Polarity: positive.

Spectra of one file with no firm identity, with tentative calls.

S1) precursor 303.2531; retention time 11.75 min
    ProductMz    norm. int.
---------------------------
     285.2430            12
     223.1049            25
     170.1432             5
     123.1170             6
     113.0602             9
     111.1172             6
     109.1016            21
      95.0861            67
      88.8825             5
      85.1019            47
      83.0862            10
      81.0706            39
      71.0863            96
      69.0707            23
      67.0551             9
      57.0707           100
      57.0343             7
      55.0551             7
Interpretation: C17H35O4+; most likely C17H34O4 as [M+H]+. No structure assigned.
Peaks: m/z 55.0551 C4H7+; m/z 57.0343 C3H5O+; m/z 57.0707 C4H9+; m/z 67.0551 C5H7+; m/z 69.0707 C5H9+; m/z 71.0863 C5H11+; m/z 81.0706 C6H9+; m/z 83.0862 C6H11+; m/z 85.1019 C6H13+; m/z 95.0861 C7H11+; m/z 109.1016 C8H13+; m/z 111.1172 C8H15+; m/z 113.0602 C6H9O2+; m/z 123.1170 C9H15+; m/z 285.2430 C17H33O3+ (H2O lost)

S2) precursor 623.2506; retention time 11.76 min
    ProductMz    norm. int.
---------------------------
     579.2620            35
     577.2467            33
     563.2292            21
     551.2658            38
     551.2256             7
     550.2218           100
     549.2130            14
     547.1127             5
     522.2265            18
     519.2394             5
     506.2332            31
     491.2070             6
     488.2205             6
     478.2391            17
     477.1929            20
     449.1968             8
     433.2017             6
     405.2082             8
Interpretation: C35H35N4O7+; most likely C35H34N4O7 as [M+H]+. No structure assigned.
Peaks: m/z 433.2017 C27H29O5+; m/z 449.1968 C27H29O6+; m/z 478.2391 C32H32NO3+; m/z 488.2205 C28H30N3O5+; m/z 491.2070 C29H31O7+; m/z 550.2218 C32H30N4O5+•; m/z 551.2658 C33H35N4O4+ (C2O3 lost); m/z 563.2292 C33H31N4O5+ (C2H4O2 lost); m/z 577.2467 C34H33N4O5+ (CH2O2 lost); m/z 579.2620 C34H35N4O5+ (CO2 lost)

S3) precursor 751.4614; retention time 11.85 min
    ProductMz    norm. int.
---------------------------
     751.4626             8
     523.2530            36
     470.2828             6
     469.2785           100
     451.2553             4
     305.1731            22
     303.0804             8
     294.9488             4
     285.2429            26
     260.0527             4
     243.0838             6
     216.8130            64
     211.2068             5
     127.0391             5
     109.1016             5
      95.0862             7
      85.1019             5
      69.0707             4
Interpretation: Low-mass fragments fit 109.1016 C8H13+, 95.0862 C7H11+. No formula scored well. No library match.

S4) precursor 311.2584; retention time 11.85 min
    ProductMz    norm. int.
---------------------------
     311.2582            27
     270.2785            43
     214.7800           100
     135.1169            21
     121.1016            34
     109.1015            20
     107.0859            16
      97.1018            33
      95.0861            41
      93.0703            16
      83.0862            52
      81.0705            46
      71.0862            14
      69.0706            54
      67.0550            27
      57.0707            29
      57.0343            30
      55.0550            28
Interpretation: The ion is C19H35O3+. Likely class: Glycerolipids.
Peaks: m/z 55.0550 C4H7+; m/z 57.0343 C3H5O+; m/z 57.0707 C4H9+; m/z 67.0550 C5H7+; m/z 69.0706 C5H9+; m/z 71.0862 C5H11+; m/z 81.0705 C6H9+; m/z 83.0862 C6H11+; m/z 93.0703 C7H9+; m/z 95.0861 C7H11+; m/z 97.1018 C7H13+; m/z 107.0859 C8H11+; m/z 109.1015 C8H13+; m/z 121.1016 C9H13+; m/z 135.1169 C10H15+; m/z 311.2582 C19H35O3+ precursor

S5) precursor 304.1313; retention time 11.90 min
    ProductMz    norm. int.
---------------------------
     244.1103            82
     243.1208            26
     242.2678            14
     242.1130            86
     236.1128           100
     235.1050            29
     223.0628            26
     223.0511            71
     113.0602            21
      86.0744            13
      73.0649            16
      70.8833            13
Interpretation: Losses from the precursor: C2H4O2 to 244.1103. Low-mass fragments fit 113.0602 C6H9O2+, 73.0649 C4H9O+. No formula scored well. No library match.

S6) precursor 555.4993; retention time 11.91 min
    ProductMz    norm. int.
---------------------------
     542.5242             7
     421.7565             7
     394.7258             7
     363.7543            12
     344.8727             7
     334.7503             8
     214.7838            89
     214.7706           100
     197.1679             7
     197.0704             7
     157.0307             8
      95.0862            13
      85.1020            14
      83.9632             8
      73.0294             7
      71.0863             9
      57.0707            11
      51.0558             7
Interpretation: Ion formula probably C34H67O5+. This ion alone may not settle the call. Some main peaks are unassigned, so the spectrum may be mixed.

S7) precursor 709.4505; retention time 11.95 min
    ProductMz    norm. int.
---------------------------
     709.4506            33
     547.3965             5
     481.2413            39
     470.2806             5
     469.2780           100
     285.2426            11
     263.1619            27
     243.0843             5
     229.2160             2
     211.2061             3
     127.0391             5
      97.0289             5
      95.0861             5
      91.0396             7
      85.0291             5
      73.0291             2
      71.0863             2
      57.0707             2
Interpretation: Low-mass fragments fit 127.0391 C6H7O3+, 95.0861 C7H11+, 91.0396 C3H7O3+, 85.0291 C4H5O2+. No formula scored well. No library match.
